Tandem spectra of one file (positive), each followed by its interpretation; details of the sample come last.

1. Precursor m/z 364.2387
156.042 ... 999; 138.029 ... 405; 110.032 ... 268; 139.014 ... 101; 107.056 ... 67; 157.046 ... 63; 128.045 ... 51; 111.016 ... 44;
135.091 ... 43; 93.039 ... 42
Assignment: By mass alone: 139.014 C5H3N2O3+, 138.029 C5H4N3O2+. Eluted at 3.9 min.

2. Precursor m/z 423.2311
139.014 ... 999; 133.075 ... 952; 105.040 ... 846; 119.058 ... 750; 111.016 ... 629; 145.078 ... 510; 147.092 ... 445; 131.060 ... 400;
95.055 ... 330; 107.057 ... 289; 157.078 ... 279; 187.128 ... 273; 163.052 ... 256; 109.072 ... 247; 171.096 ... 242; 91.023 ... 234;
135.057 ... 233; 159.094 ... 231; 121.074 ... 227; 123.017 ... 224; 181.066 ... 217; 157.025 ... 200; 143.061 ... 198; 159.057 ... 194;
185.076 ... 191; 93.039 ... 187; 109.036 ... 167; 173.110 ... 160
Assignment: By mass alone: 147.092 C9H11N2+, 143.061 C9H7N2+, 131.060 C8H7N2+. Eluted at 3.9 min.

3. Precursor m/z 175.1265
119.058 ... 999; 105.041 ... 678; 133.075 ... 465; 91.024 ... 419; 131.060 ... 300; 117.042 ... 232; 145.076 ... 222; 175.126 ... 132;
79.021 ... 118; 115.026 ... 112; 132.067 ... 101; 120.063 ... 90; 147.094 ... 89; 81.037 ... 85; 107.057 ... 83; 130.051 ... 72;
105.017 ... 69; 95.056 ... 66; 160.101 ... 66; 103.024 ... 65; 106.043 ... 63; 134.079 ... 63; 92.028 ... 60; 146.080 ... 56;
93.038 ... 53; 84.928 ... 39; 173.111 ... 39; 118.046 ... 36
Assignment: Unknown. Eluted at 4.0 min.

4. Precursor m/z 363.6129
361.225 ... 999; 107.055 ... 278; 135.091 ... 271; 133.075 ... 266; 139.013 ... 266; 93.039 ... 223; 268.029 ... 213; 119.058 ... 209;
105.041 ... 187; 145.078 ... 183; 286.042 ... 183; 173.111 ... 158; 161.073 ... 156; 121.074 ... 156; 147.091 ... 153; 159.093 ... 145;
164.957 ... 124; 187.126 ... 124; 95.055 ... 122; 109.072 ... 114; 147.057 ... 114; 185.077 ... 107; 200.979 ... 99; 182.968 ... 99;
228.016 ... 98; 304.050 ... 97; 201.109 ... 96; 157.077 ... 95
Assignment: By mass alone: 147.091 C9H11N2+, 139.013 C5H3N2O3+. Eluted at 4.0 min.

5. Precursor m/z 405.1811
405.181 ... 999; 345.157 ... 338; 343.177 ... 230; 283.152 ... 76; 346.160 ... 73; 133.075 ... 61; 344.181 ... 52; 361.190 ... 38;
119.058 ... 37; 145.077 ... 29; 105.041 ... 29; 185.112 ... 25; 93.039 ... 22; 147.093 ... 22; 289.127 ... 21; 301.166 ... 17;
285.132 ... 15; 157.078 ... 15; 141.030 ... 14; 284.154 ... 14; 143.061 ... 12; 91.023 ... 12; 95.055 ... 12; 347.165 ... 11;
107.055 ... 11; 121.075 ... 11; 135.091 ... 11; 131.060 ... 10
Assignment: Losses from the precursor: CO2 to 361.190. By mass alone: 133.075 C8H9N2+. Eluted at 4.2 min.

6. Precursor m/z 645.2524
331.177 ... 999 = C16H27O7+; 609.230 ... 957; 627.242 ... 409 = C31H40NaO12+ (H2O lost); 301.019 ... 378 = C11H9O10+; 610.234 ... 363; 495.195 ... 281; 549.208 ... 276; 319.030 ... 237 = C11H11O11+;
332.182 ... 212; 628.245 ... 166; 586.291 ... 148; 525.208 ... 105 = C27H34NaO9+ (C4H8O4 lost); 550.212 ... 103; 611.235 ... 91; 283.006 ... 82 = C9H8NaO9+; 302.021 ... 79;
337.041 ... 77 = C11H13O12+; 496.201 ... 75; 591.219 ... 65; 319.178 ... 62; 154.111 ... 62; 579.218 ... 58; 271.006 ... 55 = C8H8NaO9+; 320.033 ... 52;
645.250 ... 50 = C31H42NaO13+ precursor; 198.103 ... 47; 216.991 ... 46; 336.093 ... 44
Assignment: Ion formula probably C31H42NaO13+. Confidence 0.83. Eluted at 4.2 min.

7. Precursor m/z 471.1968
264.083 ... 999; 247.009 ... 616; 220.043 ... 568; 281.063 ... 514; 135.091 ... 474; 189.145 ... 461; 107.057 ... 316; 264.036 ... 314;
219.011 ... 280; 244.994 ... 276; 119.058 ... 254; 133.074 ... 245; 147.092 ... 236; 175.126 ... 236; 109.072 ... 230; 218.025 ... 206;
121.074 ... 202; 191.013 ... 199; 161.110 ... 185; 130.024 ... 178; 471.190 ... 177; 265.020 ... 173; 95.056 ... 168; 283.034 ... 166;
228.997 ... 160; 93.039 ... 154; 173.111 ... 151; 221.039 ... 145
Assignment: No confident match or formula. Eluted at 4.3 min.

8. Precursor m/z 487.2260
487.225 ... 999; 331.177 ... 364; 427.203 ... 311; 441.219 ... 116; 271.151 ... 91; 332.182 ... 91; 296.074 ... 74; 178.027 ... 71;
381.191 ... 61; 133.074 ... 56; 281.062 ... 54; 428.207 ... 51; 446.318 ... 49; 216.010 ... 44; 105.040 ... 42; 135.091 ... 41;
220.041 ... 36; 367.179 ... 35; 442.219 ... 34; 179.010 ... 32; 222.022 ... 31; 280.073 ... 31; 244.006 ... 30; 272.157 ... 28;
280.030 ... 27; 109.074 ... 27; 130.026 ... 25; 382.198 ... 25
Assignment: Losses from the precursor: CH2O2 to 441.219, C2H4O2 to 427.203. Eluted at 4.3 min.

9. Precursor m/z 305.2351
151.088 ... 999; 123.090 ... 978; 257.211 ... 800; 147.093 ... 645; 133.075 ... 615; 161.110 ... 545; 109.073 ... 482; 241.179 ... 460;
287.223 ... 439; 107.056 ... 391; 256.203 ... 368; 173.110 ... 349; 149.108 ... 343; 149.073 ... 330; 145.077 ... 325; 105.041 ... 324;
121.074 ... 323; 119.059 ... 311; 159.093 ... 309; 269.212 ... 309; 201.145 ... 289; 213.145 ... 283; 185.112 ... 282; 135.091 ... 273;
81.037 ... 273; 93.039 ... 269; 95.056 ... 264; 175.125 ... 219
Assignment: Losses from the precursor: H2O to 287.223. Eluted at 4.4 min.

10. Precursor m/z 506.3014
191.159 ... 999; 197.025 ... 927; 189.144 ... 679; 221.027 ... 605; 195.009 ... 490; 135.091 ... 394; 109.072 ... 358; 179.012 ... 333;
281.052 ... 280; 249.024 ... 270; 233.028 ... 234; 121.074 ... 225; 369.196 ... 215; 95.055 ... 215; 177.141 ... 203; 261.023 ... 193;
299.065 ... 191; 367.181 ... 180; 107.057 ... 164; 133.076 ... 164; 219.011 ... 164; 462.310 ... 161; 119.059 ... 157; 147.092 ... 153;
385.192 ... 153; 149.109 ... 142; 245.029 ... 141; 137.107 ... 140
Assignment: Losses from the precursor: CO2 to 462.310. By mass alone: 137.107 C8H13N2+, 133.076 C8H9N2+. Eluted at 4.4 min.

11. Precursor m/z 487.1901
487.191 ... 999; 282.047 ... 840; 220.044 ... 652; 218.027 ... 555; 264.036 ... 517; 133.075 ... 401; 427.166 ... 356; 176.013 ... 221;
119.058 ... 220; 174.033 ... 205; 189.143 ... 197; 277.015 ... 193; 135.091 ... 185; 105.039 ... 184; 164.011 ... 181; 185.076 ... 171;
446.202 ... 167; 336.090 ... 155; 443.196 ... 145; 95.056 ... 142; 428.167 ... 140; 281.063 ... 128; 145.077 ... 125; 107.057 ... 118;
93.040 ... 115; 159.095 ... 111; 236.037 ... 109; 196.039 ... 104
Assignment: By mass alone: 133.075 C8H9N2+. Eluted at 4.4 min.

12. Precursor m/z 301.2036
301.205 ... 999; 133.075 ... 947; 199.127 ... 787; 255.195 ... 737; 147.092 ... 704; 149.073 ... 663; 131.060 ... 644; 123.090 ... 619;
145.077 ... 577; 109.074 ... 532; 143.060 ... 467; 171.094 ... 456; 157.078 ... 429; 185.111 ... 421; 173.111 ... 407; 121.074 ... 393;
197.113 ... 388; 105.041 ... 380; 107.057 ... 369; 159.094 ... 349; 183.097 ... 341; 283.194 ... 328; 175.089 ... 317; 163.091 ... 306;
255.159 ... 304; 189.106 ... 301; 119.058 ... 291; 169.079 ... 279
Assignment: By mass alone: 147.092 C9H11N2+, 143.060 C9H7N2+. Eluted at 4.5 min.

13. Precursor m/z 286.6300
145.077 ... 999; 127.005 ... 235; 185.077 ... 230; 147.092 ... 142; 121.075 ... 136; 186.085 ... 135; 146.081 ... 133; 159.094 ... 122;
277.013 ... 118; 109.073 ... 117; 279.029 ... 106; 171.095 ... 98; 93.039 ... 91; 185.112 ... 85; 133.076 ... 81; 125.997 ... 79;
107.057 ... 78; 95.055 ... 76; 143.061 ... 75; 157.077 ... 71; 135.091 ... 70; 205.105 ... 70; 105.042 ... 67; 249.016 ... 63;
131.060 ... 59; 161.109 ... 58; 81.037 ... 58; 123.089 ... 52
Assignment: No confident match or formula. Eluted at 4.5 min.

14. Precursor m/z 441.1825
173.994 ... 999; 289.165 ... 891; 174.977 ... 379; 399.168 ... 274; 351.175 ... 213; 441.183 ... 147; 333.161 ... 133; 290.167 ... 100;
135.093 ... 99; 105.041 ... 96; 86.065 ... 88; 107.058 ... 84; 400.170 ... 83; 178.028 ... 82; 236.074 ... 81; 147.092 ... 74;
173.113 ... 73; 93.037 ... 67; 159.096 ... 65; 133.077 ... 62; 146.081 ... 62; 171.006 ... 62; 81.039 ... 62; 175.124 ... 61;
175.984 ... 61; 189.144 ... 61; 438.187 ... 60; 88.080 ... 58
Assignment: By mass alone: 147.092 C9H11N2+, 146.081 C6H12NO3+. Formula candidates: C17H34N2O7PS+ (82% of fragment height). Eluted at 4.5 min.

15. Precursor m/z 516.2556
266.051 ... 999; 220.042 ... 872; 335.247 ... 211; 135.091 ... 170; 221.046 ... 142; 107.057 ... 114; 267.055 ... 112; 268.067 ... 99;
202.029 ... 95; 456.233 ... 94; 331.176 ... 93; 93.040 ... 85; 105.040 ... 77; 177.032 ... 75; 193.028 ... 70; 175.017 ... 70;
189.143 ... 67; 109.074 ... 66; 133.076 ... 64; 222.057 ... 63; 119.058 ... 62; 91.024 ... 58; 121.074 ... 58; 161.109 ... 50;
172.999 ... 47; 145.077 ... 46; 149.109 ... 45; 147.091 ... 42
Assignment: By mass alone: 133.076 C8H9N2+. Eluted at 4.5 min.

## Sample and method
Species: Chroogomphus ochraceus
Mass spectrometer: impact HD
Study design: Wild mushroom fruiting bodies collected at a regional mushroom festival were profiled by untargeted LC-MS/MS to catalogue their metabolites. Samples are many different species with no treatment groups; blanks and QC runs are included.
Extract: methanol
Setting: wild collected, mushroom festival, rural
Material: mushroom fruiting body tissue
Title: Mount Pisgah Mushrooms 2019 Samples
MassIVE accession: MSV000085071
